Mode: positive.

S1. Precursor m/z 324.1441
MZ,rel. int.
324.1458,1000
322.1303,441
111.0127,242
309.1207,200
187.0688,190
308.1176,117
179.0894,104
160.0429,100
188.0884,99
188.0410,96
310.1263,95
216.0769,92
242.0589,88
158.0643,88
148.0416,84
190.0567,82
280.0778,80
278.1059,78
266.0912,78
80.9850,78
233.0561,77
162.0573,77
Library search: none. No formula scored well. Eluted at 193 s.

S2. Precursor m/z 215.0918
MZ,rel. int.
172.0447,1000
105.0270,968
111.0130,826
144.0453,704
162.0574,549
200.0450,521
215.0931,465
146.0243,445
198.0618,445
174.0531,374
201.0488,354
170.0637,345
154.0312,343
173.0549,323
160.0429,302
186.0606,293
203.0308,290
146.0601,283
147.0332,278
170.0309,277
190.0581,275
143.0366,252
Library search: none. No formula scored well. Eluted at 206 s.

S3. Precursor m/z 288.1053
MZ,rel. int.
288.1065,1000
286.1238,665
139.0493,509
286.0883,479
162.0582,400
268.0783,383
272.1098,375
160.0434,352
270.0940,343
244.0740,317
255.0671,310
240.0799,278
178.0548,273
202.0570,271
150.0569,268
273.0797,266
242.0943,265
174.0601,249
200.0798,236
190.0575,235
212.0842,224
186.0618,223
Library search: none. No formula scored well. Precursor loses H2O to 270.0940. Eluted at 216 s.

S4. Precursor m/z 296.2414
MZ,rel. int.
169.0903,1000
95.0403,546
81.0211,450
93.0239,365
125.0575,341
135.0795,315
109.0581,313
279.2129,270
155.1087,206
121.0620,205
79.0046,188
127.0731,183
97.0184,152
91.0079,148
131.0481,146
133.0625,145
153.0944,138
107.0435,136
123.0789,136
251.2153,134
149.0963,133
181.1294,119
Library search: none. No formula scored well. Precursor loses NH3 to 279.2129. Eluted at 296 s.

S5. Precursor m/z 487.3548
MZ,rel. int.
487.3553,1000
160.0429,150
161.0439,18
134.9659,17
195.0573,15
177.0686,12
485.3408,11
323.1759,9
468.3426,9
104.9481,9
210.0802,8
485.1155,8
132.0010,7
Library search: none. Candidate ion formulas, none certain: C27H52O5P+ (score 0.08, explains 62%). Eluted at 343 s.

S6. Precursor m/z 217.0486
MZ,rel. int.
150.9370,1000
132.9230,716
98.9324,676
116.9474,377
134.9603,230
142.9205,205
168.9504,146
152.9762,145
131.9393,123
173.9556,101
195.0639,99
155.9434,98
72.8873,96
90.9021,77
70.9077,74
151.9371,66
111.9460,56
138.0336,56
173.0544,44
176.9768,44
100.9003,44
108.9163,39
Best ion formula, uncertain: C10H10NaO4+. Some main peaks are unassigned, so the spectrum may be mixed. Eluted at 601 s.

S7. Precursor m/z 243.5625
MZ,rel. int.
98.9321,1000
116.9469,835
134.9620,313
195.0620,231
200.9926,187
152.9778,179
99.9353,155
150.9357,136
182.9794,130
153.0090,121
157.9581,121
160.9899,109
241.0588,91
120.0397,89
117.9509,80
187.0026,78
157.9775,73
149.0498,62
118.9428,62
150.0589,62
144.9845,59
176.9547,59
Likely inorganic or metal-containing ion. Eluted at 601 s.

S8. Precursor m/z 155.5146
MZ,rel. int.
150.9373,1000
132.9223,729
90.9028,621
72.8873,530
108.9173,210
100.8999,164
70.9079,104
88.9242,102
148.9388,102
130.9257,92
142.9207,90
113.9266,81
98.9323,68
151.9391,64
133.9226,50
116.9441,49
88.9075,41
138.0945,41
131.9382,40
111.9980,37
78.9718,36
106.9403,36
Likely inorganic or metal-containing ion. Eluted at 601 s.

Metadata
Acquired on: impact HD
Sample metadata: time: day 7; run type: medium control; material: ground coffee culture extract; extract: 50% methanol in water
Data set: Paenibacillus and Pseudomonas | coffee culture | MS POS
Keywords: Coffee, Microbial culture
Repository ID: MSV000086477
